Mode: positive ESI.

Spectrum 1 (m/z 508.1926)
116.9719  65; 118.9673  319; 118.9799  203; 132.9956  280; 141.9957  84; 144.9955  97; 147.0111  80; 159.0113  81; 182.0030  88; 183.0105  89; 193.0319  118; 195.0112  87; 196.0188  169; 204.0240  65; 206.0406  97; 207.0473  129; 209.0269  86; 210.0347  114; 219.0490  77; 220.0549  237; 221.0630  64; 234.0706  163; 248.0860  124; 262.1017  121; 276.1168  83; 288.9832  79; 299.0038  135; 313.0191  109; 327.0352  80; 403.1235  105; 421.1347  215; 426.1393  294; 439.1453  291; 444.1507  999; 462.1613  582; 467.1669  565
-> Likely iron adduct ion: FeC17H39N3O9Na+. Retention 348 s.

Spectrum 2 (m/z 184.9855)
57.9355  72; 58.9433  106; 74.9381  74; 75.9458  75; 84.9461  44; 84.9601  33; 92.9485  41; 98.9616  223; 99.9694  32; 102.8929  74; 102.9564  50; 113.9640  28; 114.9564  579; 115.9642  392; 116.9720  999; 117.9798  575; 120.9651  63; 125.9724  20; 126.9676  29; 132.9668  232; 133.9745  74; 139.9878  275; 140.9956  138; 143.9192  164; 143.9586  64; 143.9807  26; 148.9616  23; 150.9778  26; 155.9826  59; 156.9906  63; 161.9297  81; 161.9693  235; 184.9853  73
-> Reads as inorganic or metal-containing ion. Retention 349 s.

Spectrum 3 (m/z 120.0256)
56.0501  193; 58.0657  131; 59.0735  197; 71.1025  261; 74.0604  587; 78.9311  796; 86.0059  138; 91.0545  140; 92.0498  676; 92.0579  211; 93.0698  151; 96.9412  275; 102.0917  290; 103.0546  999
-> No confident match or formula. Retention 350 s.

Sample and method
MS platform: q-exactive plus
Study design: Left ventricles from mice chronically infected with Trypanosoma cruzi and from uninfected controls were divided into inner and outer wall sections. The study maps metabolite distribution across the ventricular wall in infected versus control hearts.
This injection: run type: pooled QC
Data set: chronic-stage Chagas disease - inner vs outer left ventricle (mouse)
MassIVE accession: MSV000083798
